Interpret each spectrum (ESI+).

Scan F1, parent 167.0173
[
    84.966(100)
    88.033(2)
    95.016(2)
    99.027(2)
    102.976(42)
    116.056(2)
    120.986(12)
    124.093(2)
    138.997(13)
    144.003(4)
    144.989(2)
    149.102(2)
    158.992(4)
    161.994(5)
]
Reads as inorganic or metal-containing ion. Retention time: 1.4 min.

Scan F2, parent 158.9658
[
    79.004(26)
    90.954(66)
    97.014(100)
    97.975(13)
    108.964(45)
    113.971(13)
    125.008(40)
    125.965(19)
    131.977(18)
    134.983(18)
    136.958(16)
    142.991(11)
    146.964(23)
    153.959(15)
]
Reads as inorganic or metal-containing ion. Retention time: 1.6 min.

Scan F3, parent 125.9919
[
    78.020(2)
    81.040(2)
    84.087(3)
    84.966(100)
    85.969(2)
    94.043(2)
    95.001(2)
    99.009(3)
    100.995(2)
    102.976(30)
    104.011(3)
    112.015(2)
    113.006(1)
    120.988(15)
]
Reads as inorganic or metal-containing ion. Retention time: 1.5 min.

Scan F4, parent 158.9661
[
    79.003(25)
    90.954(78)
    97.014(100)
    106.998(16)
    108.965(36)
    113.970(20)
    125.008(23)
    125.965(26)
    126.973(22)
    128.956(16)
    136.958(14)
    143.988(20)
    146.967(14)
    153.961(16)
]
Reads as inorganic or metal-containing ion. Retention time: 1.6 min.

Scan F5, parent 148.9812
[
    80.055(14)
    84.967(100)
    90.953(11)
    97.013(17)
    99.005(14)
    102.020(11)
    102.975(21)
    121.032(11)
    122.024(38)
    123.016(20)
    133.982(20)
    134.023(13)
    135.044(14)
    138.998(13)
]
Reads as inorganic or metal-containing ion. This scan alone may not settle the call. Retention time: 1.4 min.

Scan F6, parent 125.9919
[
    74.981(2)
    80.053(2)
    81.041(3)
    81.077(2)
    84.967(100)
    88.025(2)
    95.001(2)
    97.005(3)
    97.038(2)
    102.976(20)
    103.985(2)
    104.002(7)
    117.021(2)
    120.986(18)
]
Reads as inorganic or metal-containing ion. Retention time: 1.5 min.

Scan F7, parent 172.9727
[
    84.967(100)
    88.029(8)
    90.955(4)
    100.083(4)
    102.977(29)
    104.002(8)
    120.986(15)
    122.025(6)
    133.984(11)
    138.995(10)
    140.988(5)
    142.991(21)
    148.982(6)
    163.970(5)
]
Reads as inorganic or metal-containing ion. Retention time: 1.6 min.

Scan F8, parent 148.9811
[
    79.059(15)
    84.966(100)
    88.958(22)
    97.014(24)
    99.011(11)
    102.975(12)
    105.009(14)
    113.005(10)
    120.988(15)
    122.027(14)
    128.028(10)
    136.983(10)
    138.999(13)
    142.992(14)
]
Reads as inorganic or metal-containing ion. This scan alone may not settle the call. Retention time: 1.5 min.

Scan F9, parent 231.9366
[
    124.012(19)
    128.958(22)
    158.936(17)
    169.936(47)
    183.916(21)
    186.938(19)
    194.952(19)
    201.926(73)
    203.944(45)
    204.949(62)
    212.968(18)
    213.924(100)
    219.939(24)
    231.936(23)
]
Losses from the precursor: CO to 203.944, CH2O to 201.926. Retention time: 1.5 min.

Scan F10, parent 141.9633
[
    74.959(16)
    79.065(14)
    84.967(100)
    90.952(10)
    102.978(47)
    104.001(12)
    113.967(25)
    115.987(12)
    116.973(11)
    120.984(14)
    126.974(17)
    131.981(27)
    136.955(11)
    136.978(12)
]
Reads as inorganic or metal-containing ion. This scan alone may not settle the call. Retention time: 1.3 min.

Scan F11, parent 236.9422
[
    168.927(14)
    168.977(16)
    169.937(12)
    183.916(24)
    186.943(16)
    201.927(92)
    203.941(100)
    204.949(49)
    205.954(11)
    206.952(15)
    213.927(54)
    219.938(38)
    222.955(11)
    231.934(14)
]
Reads as inorganic or metal-containing ion. This scan alone may not settle the call. Retention time: 1.4 min.

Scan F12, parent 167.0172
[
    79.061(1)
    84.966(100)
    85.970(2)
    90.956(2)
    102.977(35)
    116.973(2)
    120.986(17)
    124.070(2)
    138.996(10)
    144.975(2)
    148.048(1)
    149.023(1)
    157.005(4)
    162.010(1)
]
Reads as inorganic or metal-containing ion. Retention time: 1.6 min.

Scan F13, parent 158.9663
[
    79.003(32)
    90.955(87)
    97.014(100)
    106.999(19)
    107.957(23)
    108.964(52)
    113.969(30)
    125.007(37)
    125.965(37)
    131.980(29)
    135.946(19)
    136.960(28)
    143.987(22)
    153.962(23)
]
Reads as inorganic or metal-containing ion. Retention time: 1.5 min.

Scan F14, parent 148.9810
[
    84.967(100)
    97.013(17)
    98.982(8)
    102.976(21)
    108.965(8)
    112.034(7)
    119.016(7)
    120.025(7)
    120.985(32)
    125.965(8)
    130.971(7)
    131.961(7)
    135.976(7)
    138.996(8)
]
Reads as inorganic or metal-containing ion. This scan alone may not settle the call. Retention time: 1.6 min.

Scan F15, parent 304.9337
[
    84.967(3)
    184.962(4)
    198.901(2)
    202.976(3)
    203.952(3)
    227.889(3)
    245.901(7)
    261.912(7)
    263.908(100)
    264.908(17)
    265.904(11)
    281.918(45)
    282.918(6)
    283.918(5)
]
Reads as inorganic or metal-containing ion. Retention time: 1.6 min.

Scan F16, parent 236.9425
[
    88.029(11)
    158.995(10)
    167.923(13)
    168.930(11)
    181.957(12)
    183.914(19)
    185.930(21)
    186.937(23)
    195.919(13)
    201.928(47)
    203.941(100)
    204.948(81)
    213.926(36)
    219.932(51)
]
Reads as inorganic or metal-containing ion. Retention time: 1.4 min.

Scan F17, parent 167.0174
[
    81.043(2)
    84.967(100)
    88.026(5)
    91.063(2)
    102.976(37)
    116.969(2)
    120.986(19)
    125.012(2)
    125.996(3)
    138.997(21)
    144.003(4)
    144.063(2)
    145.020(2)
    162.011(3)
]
Reads as inorganic or metal-containing ion. Retention time: 1.5 min.

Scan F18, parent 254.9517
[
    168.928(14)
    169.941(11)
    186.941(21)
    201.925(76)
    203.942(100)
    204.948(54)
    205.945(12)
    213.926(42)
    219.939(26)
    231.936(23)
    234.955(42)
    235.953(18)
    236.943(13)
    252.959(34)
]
Reads as inorganic or metal-containing ion. Retention time: 1.4 min.

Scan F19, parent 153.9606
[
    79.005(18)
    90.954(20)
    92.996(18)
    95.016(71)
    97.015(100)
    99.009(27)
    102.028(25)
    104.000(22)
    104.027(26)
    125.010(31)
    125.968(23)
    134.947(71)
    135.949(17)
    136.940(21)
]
No annotation. Retention time: 1.6 min.

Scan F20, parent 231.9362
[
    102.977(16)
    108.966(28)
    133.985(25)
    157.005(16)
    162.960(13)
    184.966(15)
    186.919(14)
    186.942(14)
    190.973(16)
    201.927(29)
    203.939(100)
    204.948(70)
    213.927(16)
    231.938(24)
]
Losses from the precursor: H2O to 213.927, CH2O to 201.927. Retention time: 1.5 min.

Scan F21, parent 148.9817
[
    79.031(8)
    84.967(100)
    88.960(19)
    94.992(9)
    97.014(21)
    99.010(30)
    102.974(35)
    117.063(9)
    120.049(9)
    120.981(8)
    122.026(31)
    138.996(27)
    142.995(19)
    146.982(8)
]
Reads as inorganic or metal-containing ion. This scan alone may not settle the call. Retention time: 1.5 min.

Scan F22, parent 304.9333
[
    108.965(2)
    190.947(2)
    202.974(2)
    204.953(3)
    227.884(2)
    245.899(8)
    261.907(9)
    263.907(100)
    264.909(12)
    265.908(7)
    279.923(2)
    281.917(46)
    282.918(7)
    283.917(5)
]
Reads as inorganic or metal-containing ion. Retention time: 1.6 min.

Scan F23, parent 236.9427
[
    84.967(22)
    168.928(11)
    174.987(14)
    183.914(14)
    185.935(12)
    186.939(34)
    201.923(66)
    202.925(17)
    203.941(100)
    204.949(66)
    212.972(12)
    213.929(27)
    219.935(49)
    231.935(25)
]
Reads as inorganic or metal-containing ion. This scan alone may not settle the call. Retention time: 1.6 min.

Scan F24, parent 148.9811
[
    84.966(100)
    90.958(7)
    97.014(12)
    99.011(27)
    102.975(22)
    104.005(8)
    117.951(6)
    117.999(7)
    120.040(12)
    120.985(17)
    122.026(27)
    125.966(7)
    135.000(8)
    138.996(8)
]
Reads as inorganic or metal-containing ion. This scan alone may not settle the call. Retention time: 1.7 min.

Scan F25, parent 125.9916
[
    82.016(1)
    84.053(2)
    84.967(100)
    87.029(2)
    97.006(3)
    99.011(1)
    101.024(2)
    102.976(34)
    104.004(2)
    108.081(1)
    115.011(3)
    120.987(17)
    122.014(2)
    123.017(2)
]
Reads as inorganic or metal-containing ion. Retention time: 1.4 min.

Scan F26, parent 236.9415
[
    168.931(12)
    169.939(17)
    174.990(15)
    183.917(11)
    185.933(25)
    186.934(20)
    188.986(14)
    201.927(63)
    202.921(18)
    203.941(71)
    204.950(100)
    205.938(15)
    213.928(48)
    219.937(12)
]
Reads as inorganic or metal-containing ion. This scan alone may not settle the call. Retention time: 1.4 min.

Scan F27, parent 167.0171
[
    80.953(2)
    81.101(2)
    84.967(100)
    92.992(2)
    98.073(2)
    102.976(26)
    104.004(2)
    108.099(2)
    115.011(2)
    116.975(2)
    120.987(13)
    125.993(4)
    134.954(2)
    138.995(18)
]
Reads as inorganic or metal-containing ion. Retention time: 1.5 min.

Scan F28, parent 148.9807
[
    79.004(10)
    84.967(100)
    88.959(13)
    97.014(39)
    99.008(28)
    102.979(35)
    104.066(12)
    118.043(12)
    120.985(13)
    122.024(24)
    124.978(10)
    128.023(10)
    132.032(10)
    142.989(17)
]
Reads as inorganic or metal-containing ion. This scan alone may not settle the call. Retention time: 1.5 min.

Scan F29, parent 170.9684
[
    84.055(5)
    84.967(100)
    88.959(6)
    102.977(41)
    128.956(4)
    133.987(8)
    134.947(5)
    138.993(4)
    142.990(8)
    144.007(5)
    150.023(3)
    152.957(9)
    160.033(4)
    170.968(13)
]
Reads as inorganic or metal-containing ion. Retention time: 1.5 min.

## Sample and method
Mass spectrometer: impact
Run details: method: aqueous extract, LC-MS positive; run type: blank
Title: Leishmania major ear infection Apr 2017
Keywords: cutaneous leishmaniasis, ear
